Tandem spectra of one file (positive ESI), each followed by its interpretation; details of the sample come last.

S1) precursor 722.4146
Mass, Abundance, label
184.0733, 4, C10H11NNaO+
191.1430, 2, C13H19O+
213.1249, 19, C13H18NaO+
532.2780, 50, C29H39N3NaO5+
722.4139, 100, C42H57N3NaO6+ precursor
What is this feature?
[M+Na]+ of C42H57N3O6; best candidate, uncertain: Antioxidant TH-1790, Cc1cc(C(C)(C)C)c(O)c(C)c1Cn1c(=O)n(Cc2c(C)cc(C(C)(C)C)c(O)c2C)c(=O)n(Cc2c(C)cc(C(C)(C)C)c(O)c2C)c1=O. Likely class: Benzene and substituted derivatives. Estimated probability 0.57. Retention time: 1649 s.
Chance of each structure for C42H57N3O6 [M+Na]+: 0.57 Antioxidant TH-1790, Cc1cc(C(C)(C)C)c(O)c(C)c1Cn1c(=O)n(Cc2c(C)cc(C(C)(C)C)c(O)c2C)c(=O)n(Cc2c(C)cc(C(C)(C)C)c(O)c2C)c1=O; 0.04 CCc1cc(Cn2c(=O)n(Cc3cc(CC)c(O)c(C(C)(C)C)c3)c(=O)n(Cc3cc(CC)c(O)c(C(C)(C)C)c3)c2=O)cc(C(C)(C)C)c1O; 0.04 CC(C)c1cc(Cn2c(=O)n(Cc3cc(C(C)C)c(O)c(C(C)C)c3)c(=O)n(Cc3cc(C(C)C)c(O)c(C(C)C)c3)c2=O)cc(C(C)C)c1O; 0.35 other

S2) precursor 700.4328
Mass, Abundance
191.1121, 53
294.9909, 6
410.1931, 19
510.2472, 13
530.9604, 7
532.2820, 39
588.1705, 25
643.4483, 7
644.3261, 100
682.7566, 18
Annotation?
Ion formula probably C42H58N3O6+. This ion alone may not settle the call. Retention time: 1653 s.

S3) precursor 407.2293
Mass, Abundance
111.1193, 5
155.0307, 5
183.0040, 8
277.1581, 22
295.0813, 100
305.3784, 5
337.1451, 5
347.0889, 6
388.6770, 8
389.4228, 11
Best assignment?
The ion is C20H39O4S2+. A better scan would help confirm this. Some main peaks are unassigned, so the spectrum may be mixed. Retention time: 1656 s.

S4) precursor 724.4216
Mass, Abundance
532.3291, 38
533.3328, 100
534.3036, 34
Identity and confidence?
Formula candidates: C45H58NO7+ (94% of fragment height). Retention time: 1657 s.

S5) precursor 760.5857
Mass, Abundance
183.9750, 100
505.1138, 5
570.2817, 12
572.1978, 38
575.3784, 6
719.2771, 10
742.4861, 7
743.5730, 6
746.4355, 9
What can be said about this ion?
Ion formula probably C42H83NO8P+. Retention time: 1658 s.

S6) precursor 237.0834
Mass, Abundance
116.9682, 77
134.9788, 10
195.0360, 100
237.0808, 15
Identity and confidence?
Reads as calcium adduct ion (CaC8H21O3S+). Estimated probability 0.93. Retention time: 1660 s.

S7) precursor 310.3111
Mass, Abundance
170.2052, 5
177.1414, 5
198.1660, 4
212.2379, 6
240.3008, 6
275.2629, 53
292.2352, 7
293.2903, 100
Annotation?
Ion formula probably C20H40NO+. Retention time: 1666 s.

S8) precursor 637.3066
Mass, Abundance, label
337.0234, 8, C11H15O8P2+
393.0859, 17, C15H23O8P2+
469.1174, 5, C21H27O8P2+
525.1797, 40, C25H35O8P2+
581.2423, 100, C29H43O8P2+ loss of C4H8
637.3043, 15, C33H51O8P2+ precursor
What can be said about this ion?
Ion formula probably C33H51O8P2+. This ion alone may not settle the call. Estimated probability 0.67. Retention time: 1666 s.

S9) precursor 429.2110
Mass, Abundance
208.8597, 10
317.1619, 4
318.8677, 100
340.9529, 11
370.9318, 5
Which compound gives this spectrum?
Ion formula probably C20H38NaO4S2+. This ion alone may not settle the call. Some main peaks are unassigned, so the spectrum may be mixed. Retention time: 1669 s.

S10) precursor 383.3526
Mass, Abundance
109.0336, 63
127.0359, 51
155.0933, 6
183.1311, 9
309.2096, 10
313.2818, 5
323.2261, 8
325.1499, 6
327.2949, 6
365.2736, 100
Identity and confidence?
The ion is C24H47O3+. A better scan would help confirm this. Some main peaks are unassigned, so the spectrum may be mixed. Retention time: 1672 s.

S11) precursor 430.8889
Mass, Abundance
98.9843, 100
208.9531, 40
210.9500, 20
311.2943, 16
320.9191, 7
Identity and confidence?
Likely inorganic or metal-containing ion. Estimated probability 0.80. Retention time: 1672 s.

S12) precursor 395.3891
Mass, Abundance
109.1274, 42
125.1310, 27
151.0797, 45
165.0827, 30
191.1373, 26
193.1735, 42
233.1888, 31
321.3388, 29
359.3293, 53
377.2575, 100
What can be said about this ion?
The ion is C26H51O2+. A better scan would help confirm this. Some main peaks are unassigned, so the spectrum may be mixed. Retention time: 1674 s.

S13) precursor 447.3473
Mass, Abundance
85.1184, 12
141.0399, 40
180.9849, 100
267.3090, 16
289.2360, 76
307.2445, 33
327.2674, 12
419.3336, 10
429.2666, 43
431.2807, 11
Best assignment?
Ion formula probably C28H47O4+. Retention time: 1677 s.

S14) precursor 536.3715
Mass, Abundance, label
280.9806, 5, 
395.3139, 29, C24H43O4+
503.0854, 9, 
518.3630, 100, C27H53NO6P+ loss of H2O
519.1626, 21, 
Annotation?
A weak lead: LPE 22:1, C27H54NO7P, [M+H]+. A better scan would help confirm this. Estimated probability 0.58. Retention time: 1691 s.

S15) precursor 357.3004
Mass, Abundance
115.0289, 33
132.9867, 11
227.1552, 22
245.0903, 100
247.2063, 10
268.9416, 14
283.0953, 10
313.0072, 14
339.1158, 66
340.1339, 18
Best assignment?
The ion is C21H41O4+. A better scan would help confirm this. Some main peaks are unassigned, so the spectrum may be mixed. Retention time: 1692 s.

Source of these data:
Source: Homo sapiens
Instrument: LTQ Orbitrap Velos
Sample: extract: MPLEx chloroform/methanol, organic phase (lipids); treatment: mock infection; time: 24 h; material: cultured lung cells, lipid extract; strain: Calu-3; method: lipidomics LC-MS/MS, positive mode, C18 column, LTQ Orbitrap Velos
Dataset: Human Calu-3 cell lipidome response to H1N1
